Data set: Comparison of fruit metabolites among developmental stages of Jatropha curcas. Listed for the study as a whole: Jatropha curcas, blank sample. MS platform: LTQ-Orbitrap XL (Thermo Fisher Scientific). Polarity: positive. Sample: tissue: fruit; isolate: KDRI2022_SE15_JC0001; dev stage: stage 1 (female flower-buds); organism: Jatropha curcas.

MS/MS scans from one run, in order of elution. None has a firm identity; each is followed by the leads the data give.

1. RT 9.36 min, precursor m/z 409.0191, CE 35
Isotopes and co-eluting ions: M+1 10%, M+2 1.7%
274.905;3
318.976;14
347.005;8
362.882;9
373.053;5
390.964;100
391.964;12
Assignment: Likely inorganic or metal-containing ion. This scan alone may not settle the call. (p = 0.78)

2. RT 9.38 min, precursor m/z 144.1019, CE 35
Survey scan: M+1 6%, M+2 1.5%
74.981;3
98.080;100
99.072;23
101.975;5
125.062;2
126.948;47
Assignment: Best ion formula, uncertain: C7H14NO2+. This scan alone may not settle the call. Much of the strong signal is not assigned to this ion.

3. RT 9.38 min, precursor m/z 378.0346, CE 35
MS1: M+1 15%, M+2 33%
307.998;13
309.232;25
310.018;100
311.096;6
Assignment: Likely inorganic or metal-containing ion. This scan alone may not settle the call. (p = 0.78)

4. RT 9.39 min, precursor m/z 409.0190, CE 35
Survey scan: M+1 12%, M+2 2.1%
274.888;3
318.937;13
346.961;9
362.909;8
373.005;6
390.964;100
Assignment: Likely inorganic or metal-containing ion. This scan alone may not settle the call. (p = 0.78)

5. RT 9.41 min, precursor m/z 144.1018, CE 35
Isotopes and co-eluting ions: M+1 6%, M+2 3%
74.984;3
98.095;100 (C6H12N+ loss of CH2O2)
99.126;31
102.001;7
125.085;4
126.997;60
Assignment: Best ion formula, uncertain: C7H14NO2+. (p = 0.65)

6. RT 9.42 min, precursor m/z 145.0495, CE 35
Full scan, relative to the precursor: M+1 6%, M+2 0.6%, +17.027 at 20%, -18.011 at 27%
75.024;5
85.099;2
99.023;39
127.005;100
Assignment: Ion formula C6H9O4+; adduct and structure open. This scan alone may not settle the call. Much of the strong signal is not assigned to this ion.

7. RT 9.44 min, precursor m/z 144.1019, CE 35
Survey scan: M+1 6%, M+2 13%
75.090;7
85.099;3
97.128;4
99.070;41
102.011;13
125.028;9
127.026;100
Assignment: Best ion formula, uncertain: C7H14NO2+. Much of the strong signal is not assigned to this ion.

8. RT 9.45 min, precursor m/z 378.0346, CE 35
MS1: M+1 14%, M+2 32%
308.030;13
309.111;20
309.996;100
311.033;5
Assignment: Likely inorganic or metal-containing ion. This scan alone may not settle the call. (p = 0.78)

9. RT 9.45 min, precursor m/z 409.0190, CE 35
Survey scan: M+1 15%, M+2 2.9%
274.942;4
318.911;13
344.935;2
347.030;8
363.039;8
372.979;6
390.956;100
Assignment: Likely inorganic or metal-containing ion. This scan alone may not settle the call. (p = 0.78)

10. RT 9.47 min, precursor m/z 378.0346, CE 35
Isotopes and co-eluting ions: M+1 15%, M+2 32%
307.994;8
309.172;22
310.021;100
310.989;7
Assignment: Likely inorganic or metal-containing ion. This scan alone may not settle the call. (p = 0.78)

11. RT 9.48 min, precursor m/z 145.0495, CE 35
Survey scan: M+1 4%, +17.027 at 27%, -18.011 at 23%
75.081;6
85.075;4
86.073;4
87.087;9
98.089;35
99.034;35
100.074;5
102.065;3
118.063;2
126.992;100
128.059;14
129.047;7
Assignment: Ion formula C6H9O4+; adduct and structure open. This scan alone may not settle the call. Much of the strong signal is not assigned to this ion.

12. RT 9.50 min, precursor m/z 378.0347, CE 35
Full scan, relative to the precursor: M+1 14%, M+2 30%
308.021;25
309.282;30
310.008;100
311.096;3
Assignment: Likely inorganic or metal-containing ion. This scan alone may not settle the call. (p = 0.78)

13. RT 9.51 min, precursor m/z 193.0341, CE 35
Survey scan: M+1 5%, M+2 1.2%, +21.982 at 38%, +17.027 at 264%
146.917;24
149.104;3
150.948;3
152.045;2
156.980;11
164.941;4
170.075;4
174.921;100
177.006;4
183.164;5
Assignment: Likely inorganic or metal-containing ion. This scan alone may not settle the call. (p = 0.78)

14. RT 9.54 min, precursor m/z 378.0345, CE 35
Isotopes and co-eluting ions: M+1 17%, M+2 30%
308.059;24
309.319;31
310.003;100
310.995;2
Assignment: Likely inorganic or metal-containing ion. This scan alone may not settle the call. (p = 0.78)

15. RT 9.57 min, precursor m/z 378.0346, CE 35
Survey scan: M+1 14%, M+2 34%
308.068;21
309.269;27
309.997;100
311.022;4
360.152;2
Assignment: Likely inorganic or metal-containing ion. This scan alone may not settle the call. (p = 0.78)

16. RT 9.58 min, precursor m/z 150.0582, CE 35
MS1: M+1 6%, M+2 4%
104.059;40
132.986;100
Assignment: Best ion formula, uncertain: C5H12NO2S+. This scan alone may not settle the call. Much of the strong signal is not assigned to this ion.

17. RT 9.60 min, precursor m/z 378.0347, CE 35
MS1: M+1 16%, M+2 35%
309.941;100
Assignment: Likely inorganic or metal-containing ion. This scan alone may not settle the call. (p = 0.78)

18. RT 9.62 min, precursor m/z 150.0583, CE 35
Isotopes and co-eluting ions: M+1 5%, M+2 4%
56.054;2
104.018;39 (C3H6NOS+ loss of C2H6O)
133.031;100 (C5H9O2S+ loss of NH3)
134.017;4
Assignment: Best ion formula, uncertain: C5H12NO2S+. (p = 0.84).
Ranked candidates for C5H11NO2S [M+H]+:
  (1,1-dioxothiolan-3-yl)methanamine, NCC1CCS(=O)(=O)C1: 8%
  S-Ethyl-cysteine, CCSCC(N)C(=O)O: 5%
  other: 87%

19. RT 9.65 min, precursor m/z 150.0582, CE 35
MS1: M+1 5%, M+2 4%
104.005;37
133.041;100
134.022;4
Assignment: Best ion formula, uncertain: C5H12NO2S+. This scan alone may not settle the call. Much of the strong signal is not assigned to this ion.
